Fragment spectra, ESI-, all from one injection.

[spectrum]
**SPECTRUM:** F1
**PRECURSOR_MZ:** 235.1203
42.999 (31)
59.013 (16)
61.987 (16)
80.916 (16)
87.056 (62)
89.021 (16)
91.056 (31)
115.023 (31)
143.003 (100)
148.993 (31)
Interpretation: Fragments with one fitting formula: 87.056 C3H7N2O-, 59.013 C2H3O2-. It comes off at 3.6 min.

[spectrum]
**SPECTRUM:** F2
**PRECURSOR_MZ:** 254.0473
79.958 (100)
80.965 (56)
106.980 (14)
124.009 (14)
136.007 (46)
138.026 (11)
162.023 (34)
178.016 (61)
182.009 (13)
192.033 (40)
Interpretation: Ranked ion formulas (unconfirmed): C11H12NO4S- (score 0.85, explains 92%). Top candidate: [M-H]- of C11H13NO4S. If C11H12NO4S-: fragment formulas: 192.033 C9H6NO4-, 162.023 C5H8NO3S-, 138.026 C3H8NO3S-, 136.007 C3H6NO3S-, 124.009 C2H6NO3S-, 106.980 C2H3O3S-, 80.965 HO3S-. It comes off at 3.6 min.

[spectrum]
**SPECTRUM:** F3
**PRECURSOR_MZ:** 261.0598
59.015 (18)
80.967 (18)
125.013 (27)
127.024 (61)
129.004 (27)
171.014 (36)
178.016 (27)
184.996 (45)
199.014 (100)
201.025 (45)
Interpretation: Fragments with one fitting formula: 59.015 C2H3O2-. It comes off at 3.6 min.

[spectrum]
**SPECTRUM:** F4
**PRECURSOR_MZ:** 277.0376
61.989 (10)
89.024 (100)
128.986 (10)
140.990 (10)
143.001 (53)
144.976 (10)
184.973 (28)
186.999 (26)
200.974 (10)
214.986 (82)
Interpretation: Fragments with one fitting formula: 89.024 C3H5O3-. It comes off at 3.6 min.

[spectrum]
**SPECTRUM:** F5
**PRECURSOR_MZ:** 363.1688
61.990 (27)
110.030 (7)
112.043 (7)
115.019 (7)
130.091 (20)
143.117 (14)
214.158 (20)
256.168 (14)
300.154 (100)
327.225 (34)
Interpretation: No annotation. It comes off at 3.6 min.

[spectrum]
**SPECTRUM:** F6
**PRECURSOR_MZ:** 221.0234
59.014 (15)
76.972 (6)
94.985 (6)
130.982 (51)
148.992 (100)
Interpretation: Ranked ion formulas (unconfirmed): C6H9N2O5S- (score 0.62, explains 65%). Top candidate: [M-H]- of C6H10N2O5S. If C6H9N2O5S-: fragment formulas: 148.992 C4H5O4S-, 130.982 C4H3O3S-, 76.972 CHO2S-, 59.014 C2H3O2-. It comes off at 3.6 min.

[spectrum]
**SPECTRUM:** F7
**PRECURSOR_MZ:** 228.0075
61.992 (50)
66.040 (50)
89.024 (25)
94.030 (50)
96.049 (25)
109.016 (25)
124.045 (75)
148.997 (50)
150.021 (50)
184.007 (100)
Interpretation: Fragments with one fitting formula: 89.024 C3H5O3-. It comes off at 3.6 min.

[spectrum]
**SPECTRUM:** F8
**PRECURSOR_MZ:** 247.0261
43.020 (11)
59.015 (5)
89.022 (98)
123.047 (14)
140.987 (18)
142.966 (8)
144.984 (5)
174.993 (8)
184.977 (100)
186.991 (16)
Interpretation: Fragments with one fitting formula: 59.015 C2H3O2-, 43.020 C2H3O-. It comes off at 3.6 min.

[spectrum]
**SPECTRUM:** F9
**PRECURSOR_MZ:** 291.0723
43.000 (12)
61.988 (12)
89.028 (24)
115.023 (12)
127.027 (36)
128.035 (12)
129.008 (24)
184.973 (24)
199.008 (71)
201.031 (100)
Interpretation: No annotation. It comes off at 3.6 min.

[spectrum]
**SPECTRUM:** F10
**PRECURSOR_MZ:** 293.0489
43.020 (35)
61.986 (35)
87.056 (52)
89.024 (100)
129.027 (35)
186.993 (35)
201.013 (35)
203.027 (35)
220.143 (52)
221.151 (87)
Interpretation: Fragments with one fitting formula: 89.024 C3H5O3-, 87.056 C3H7N2O-, 43.020 C2H3O-. The spectrum may be mixed. It comes off at 3.6 min.

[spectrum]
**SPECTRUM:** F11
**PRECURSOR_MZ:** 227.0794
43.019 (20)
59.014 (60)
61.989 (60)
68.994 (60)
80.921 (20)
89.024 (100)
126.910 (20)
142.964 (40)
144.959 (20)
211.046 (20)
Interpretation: Fragments with one fitting formula: 89.024 C3H5O3-, 59.014 C2H3O2-, 43.019 C2H3O-. The spectrum may be mixed. It comes off at 3.7 min.

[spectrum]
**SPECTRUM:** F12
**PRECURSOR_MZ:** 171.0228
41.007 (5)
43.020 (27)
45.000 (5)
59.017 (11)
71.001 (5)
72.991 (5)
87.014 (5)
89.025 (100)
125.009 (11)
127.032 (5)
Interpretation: Fragments with one fitting formula: 43.020 C2H3O-. It comes off at 3.7 min.

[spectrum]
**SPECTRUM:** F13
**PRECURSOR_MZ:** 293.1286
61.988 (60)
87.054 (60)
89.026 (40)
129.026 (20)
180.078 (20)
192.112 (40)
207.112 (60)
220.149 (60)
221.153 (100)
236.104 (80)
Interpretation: No confident match or formula. It comes off at 3.7 min.

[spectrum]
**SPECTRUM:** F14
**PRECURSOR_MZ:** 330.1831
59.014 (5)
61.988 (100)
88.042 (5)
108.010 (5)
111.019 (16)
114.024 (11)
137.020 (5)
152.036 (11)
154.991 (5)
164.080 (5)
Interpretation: Fragments with one fitting formula: 88.042 C3H6NO2-, 59.014 C2H3O2-. It comes off at 3.7 min.

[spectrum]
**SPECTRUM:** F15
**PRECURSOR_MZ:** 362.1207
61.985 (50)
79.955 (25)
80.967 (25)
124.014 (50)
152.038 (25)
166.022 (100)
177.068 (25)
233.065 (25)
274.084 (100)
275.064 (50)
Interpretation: Unknown. It comes off at 3.7 min.

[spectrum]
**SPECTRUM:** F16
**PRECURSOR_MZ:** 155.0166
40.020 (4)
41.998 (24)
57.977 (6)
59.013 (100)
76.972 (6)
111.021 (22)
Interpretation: Ranked ion formulas (unconfirmed): C7H7O2S- (score 0.41, explains 29%). It comes off at 3.7 min.

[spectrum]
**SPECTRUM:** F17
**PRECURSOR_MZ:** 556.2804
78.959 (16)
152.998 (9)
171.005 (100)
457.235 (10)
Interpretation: Ranked ion formulas (unconfirmed): C24H48NO9P2- (score 0.33, explains 100%). It comes off at 3.7 min.

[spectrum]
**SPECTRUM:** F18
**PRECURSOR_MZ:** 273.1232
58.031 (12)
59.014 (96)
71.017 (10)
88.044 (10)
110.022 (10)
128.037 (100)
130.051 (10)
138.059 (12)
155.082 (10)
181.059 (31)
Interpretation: Fragments with one fitting formula: 59.014 C2H3O2-, 58.031 C2H4NO-. It comes off at 3.7 min.

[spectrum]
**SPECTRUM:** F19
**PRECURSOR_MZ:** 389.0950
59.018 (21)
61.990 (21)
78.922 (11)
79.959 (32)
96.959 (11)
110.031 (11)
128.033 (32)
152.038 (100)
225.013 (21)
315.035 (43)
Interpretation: No confident match or formula. It comes off at 3.7 min.

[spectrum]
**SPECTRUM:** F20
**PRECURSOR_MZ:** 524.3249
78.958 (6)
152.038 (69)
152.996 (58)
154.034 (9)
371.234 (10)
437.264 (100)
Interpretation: Ranked ion formulas (unconfirmed): C25H52NO6P2- (score 0.80, explains 96%). Top candidate: [M-H]- of C25H53NO6P2. If C25H52NO6P2-: assigned ions: 437.264 C21H43O5P2-, 152.038 C7H6NO3-, 78.958 O3P-. It comes off at 3.7 min.

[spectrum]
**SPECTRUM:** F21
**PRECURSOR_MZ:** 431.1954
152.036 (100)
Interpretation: Ranked ion formulas (unconfirmed): C26H27N2O4- (score 0.40, explains 81%). It comes off at 3.7 min.

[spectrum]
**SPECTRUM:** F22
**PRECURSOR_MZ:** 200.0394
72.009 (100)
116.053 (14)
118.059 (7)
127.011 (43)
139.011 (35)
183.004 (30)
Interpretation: Fragments with one fitting formula: 72.009 C2H2NO2-. Ranked ion formulas (unconfirmed): C8H10NO3S- (score 0.43, explains 56%). It comes off at 3.7 min.

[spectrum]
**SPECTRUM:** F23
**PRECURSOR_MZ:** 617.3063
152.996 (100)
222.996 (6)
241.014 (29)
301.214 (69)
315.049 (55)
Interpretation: A weak lead: LPG 22:5, C28H47O9P, [M+CH3COO]-. A better scan would help confirm this. (p = 0.67). It comes off at 3.7 min.
Annotated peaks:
  m/z 152.996 C3H6O5P-

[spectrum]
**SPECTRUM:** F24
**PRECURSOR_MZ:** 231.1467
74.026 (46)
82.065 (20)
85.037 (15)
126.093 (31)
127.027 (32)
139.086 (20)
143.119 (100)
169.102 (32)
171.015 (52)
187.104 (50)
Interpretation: Fragments with one fitting formula: 74.026 C2H4NO2-. It comes off at 3.7 min.

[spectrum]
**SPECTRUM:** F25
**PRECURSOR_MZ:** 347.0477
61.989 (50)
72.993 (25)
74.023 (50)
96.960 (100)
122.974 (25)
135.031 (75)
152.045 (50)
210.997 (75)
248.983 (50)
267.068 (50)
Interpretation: Fragments with one fitting formula: 72.993 C2HO3-. Ranked ion formulas (unconfirmed): C11H15N4O5S2- (score 0.37, explains 88%). It comes off at 3.7 min.

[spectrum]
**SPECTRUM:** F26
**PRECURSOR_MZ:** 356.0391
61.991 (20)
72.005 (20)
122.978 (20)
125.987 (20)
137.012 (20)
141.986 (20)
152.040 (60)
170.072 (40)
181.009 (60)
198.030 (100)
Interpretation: Ranked ion formulas (unconfirmed): C9H14N3O10S- (score 0.24, explains 83%). It comes off at 3.7 min.

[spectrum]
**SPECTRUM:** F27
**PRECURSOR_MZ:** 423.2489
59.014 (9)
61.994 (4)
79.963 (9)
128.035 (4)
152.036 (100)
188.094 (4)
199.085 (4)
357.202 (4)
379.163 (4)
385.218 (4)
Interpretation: Fragments with one fitting formula: 59.014 C2H3O2-. Ranked ion formulas (unconfirmed): C22H35N2O6- (score 0.18, explains 58%). It comes off at 3.7 min.

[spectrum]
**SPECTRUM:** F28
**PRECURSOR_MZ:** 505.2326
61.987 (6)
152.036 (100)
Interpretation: Ranked ion formulas (unconfirmed): C27H35F2N2O3S- (score 0.34, explains 63%). It comes off at 3.7 min.

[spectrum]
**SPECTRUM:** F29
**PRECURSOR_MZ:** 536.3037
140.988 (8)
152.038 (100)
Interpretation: Ranked ion formulas (unconfirmed): C29H46NO6S- (score 0.15, explains 52%). It comes off at 3.7 min.

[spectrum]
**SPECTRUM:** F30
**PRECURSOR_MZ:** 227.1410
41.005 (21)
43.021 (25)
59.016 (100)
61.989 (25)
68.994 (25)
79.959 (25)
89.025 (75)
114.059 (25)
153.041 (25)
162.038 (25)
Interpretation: Fragments with one fitting formula: 89.025 C3H5O3-, 43.021 C2H3O-, 41.005 C2HO-. It comes off at 3.7 min.

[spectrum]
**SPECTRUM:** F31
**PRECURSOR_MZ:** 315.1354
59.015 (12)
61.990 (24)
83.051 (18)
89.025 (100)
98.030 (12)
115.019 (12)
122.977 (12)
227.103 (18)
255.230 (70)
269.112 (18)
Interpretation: Fragments with one fitting formula: 89.025 C3H5O3-, 59.015 C2H3O2-. It comes off at 3.7 min.

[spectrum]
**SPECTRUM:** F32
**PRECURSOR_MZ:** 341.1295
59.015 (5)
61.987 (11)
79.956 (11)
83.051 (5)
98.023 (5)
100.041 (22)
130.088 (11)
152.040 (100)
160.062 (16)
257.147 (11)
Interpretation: Fragments with one fitting formula: 100.041 C4H6NO2-, 59.015 C2H3O2-. It comes off at 3.7 min.

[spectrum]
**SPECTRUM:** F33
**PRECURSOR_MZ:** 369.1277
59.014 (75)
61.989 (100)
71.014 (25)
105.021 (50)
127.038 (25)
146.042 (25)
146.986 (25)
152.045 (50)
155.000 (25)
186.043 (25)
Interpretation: Fragments with one fitting formula: 71.014 C3H3O2-, 59.014 C2H3O2-. It comes off at 3.7 min.

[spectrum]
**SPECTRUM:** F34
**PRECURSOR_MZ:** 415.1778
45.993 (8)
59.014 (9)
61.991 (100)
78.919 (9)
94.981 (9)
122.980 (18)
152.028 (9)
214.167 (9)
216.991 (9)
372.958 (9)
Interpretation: Fragments with one fitting formula: 59.014 C2H3O2-. It comes off at 3.7 min.

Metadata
Organism or sample type: Haliotis discus hannai
MS platform: ABI Sciex 5600 TripleTOF
Method: negative ion mode, HILIC
Treatment: 31 °C acute heat for 3 hours
Material: hepatopancreas
Acclimation: 30 °C for 62 days
Sample: chromatography: HILIC; Acquity UPLC BEH Amide (100 x 2.1mm, 1.7µm); heat exposure: group H exposure to 31°C for 3hours
Study: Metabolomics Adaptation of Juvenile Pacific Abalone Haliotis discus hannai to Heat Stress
